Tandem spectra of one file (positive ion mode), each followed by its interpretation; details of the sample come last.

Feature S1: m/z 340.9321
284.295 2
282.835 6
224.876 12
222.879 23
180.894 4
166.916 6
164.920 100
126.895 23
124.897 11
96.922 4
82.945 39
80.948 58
Likely inorganic or metal-containing ion. (p = 0.80). tR 0.6 min.

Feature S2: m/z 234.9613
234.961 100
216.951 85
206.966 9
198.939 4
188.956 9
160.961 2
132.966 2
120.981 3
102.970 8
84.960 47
Likely inorganic or metal-containing ion. (p = 0.80). tR 0.6 min.

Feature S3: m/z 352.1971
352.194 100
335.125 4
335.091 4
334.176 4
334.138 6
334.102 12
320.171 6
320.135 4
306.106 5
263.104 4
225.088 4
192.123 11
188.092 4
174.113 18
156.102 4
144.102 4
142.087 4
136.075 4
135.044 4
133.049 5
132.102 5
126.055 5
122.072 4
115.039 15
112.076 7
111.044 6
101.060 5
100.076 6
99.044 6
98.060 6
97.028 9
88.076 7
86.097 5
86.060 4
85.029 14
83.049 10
Formula candidates: C15H30NO8+ (score 0.61, explains 85%). Assuming C15H30NO8+: main product ions: 320.171 C14H26NO7+, 192.123 C8H18NO4+, 188.092 C8H14NO4+, 174.113 C8H16NO3+, 156.102 C8H14NO2+, 135.044 C8H7O2+, 133.049 C5H9O4+, 115.039 C5H7O3+, 111.044 C6H7O2+, 101.060 C5H9O2+, 99.044 C5H7O2+, 97.028 C5H5O2+, 85.029 C4H5O2+, 83.049 C5H7O+. Neutral losses: CH4O to 320.171. tR 0.9 min.

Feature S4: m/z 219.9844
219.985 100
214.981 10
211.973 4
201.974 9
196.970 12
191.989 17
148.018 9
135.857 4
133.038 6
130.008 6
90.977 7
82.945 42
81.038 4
Likely inorganic or metal-containing ion. (p = 0.80). tR 0.6 min.

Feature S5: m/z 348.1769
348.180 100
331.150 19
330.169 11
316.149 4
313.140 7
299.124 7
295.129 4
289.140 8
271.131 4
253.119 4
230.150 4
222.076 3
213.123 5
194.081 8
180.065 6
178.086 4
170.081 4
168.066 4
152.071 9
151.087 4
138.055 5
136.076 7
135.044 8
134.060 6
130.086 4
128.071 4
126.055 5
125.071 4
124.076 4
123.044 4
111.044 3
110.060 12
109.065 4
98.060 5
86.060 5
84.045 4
Neutral losses: NH3 to 331.150, H2O + NH3 to 313.140. Low-mass fragments fit 168.066 C8H10NO3+, 152.071 C8H10NO2+, 151.087 C8H11N2O+, 138.055 C7H8NO2+, 136.076 C8H10NO+, 130.086 C6H12NO2+, 128.071 C6H10NO2+, 126.055 C6H8NO2+, 125.071 C6H9N2O+, 124.076 C7H10NO+, 123.044 C7H7O2+, 111.044 C6H7O2+, 110.060 C6H8NO+, 109.065 C7H9O+, 98.060 C5H8NO+, 86.060 C4H8NO+, 84.045 C4H6NO+. tR 0.9 min.

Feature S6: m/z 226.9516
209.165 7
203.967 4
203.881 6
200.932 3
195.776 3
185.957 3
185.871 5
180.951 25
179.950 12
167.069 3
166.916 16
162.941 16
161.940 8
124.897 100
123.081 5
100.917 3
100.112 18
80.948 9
Likely inorganic or metal-containing ion. (p = 0.80). tR 0.7 min.

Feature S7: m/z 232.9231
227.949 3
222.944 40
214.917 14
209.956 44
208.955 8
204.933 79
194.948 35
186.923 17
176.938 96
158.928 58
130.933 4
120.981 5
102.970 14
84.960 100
Likely inorganic or metal-containing ion. (p = 0.80). tR 0.6 min.

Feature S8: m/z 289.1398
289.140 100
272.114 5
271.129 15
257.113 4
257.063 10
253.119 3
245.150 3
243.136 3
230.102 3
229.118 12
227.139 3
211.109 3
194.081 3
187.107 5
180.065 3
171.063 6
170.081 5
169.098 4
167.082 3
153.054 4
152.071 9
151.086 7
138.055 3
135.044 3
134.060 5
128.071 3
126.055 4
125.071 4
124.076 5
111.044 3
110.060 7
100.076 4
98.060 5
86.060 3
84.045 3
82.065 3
Ion formula probably C12H21N2O6+. (p = 0.88). tR 0.9 min.
Peaks:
289.140 C12H21N2O6+ precursor
272.114 C12H18NO6+ loss of NH3
271.129 C12H19N2O5+ loss of H2O
257.113 C11H17N2O5+ loss of CH4O
253.119 C12H17N2O4+ loss of 2 H2O
245.150 C11H21N2O4+ loss of CO2
230.102 C10H16NO5+ loss of C2H5NO
229.118 C10H17N2O4+ loss of C2H4O2
227.139 C11H19N2O3+ loss of CH2O3
211.109 C10H15N2O3+ loss of C2H6O3
194.081 C10H12NO3+ loss of C2H9NO3
187.107 C8H15N2O3+ loss of C4H6O3
180.065 C9H10NO3+ loss of C3H11NO3
170.081 C8H12NO3+ loss of C4H9NO3
169.098 C8H13N2O2+ loss of C4H8O4
167.082 C8H11N2O2+ loss of C4H10O4
153.054 C8H9O3+ loss of C4H12N2O3
152.071 C8H10NO2+ loss of C4H11NO4
151.086 C8H11N2O+ loss of C4H10O5
138.055 C7H8NO2+ loss of C5H13NO4
135.044 C8H7O2+ loss of C4H14N2O4
134.060 C8H8NO+ loss of C4H13NO5
128.071 C6H10NO2+ loss of C6H11NO4
126.055 C6H8NO2+ loss of C6H13NO4
125.071 C6H9N2O+ loss of C6H12O5
124.076 C7H10NO+ loss of C5H11NO5
111.044 C6H7O2+ loss of C6H14N2O4
110.060 C6H8NO+ loss of C6H13NO5
100.076 C5H10NO+ loss of C7H11NO5
98.060 C5H8NO+ loss of C7H13NO5
86.060 C4H8NO+
84.045 C4H6NO+
82.065 C5H8N+

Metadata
Source given for the study: environmental samples
Acquired on: Q Exactive
Preparation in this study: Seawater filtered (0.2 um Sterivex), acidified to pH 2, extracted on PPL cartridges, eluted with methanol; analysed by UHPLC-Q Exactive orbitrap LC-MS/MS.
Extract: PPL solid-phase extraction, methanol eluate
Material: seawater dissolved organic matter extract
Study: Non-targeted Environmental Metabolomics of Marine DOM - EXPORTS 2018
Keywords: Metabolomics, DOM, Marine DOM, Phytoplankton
